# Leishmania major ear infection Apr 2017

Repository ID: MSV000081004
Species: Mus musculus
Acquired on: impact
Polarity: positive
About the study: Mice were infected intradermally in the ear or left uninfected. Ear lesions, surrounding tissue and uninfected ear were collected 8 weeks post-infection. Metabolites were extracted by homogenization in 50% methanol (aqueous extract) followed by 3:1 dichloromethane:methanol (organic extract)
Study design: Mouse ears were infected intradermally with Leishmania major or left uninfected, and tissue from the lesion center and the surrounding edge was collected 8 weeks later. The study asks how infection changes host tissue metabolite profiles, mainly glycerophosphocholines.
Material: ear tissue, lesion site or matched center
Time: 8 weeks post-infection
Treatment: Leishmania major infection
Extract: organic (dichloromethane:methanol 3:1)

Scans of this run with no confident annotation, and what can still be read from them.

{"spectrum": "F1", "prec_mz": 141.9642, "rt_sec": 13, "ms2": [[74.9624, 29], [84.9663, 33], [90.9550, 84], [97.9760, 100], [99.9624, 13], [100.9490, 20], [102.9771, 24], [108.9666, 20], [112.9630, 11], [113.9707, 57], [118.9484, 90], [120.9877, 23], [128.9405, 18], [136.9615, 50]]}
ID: Reads as inorganic or metal-containing ion.

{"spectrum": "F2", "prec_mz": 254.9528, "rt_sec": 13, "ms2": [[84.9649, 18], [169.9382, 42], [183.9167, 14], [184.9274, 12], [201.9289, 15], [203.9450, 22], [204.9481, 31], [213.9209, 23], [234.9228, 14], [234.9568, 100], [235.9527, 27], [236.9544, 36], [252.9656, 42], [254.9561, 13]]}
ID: Reads as inorganic or metal-containing ion. A better scan would help confirm this.

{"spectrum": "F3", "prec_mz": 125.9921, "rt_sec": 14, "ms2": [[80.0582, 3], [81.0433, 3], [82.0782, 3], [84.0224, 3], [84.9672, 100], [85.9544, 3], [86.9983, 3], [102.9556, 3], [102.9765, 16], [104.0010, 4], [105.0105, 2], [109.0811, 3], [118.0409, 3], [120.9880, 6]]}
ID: Reads as inorganic or metal-containing ion.

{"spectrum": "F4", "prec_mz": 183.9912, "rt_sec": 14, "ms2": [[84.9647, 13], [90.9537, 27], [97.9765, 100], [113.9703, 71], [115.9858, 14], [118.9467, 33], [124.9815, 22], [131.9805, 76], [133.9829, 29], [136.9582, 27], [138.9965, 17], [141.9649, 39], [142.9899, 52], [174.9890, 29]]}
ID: Reads as inorganic or metal-containing ion.

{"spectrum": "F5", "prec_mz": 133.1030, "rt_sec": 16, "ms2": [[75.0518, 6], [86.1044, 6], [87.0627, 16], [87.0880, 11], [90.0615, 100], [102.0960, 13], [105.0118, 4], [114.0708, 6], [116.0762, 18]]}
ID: Precursor loses NH3 to 116.0762, C2H6O to 87.0627. Formula: undetermined. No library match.

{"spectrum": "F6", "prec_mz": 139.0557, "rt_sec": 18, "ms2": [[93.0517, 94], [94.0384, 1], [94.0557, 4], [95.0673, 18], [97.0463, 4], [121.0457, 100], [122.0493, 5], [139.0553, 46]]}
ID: Precursor loses H2O to 121.0457, CO2 to 95.0673, CH2O2 to 93.0517. Formula: undetermined. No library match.

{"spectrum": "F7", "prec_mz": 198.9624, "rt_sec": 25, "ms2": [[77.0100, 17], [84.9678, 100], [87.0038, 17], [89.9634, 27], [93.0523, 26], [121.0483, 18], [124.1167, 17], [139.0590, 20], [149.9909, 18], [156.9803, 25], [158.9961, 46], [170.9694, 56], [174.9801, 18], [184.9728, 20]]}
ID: Precursor loses CO to 170.9694. Formula: undetermined. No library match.

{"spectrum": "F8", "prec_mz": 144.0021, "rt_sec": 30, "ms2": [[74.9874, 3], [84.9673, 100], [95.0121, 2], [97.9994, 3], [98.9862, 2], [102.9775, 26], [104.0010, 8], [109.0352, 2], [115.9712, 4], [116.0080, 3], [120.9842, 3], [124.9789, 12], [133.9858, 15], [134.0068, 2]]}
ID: Reads as inorganic or metal-containing ion.

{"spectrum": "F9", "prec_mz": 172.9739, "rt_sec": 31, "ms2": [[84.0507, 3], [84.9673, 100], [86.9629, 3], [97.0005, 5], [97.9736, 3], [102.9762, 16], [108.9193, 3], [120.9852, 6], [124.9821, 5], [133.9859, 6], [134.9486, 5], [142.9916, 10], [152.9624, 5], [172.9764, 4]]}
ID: Reads as inorganic or metal-containing ion.

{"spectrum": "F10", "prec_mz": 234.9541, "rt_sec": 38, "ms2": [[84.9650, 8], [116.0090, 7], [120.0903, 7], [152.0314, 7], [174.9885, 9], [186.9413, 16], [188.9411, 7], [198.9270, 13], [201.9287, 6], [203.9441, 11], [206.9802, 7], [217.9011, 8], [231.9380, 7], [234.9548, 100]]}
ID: Reads as inorganic or metal-containing ion. A better scan would help confirm this.

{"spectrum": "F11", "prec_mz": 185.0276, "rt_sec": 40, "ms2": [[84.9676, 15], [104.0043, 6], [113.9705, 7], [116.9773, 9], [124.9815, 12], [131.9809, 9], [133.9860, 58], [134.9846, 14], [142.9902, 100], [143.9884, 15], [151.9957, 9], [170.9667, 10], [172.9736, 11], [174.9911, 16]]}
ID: Reads as inorganic or metal-containing ion.

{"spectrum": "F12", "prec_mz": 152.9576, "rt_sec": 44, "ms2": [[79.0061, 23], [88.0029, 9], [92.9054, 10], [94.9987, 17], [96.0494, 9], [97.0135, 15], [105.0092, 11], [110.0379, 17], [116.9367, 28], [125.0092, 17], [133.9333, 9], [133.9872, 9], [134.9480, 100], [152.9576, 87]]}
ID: Precursor loses H2O to 134.9480, 2 H2O to 116.9367. Tentative formulas, best first: C3H2ClO5+, score 0.12. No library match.

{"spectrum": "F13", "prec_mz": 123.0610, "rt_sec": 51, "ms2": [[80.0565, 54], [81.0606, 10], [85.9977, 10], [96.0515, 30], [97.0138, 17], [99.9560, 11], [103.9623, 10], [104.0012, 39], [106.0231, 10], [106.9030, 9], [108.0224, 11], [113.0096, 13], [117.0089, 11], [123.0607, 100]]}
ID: Precursor loses HCN to 96.0515, HNCO to 80.0565. Formula: undetermined. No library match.

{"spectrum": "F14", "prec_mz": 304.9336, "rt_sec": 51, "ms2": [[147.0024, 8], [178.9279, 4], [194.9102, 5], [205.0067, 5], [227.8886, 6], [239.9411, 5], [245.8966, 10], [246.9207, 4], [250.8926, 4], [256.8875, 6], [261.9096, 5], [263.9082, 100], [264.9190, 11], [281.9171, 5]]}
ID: Reads as inorganic or metal-containing ion. A better scan would help confirm this.

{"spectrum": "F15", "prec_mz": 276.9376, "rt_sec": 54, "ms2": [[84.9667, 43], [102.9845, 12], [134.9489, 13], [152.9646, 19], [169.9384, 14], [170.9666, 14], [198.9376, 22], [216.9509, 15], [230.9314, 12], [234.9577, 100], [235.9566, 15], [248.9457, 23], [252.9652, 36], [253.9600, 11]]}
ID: Reads as inorganic or metal-containing ion. A better scan would help confirm this.
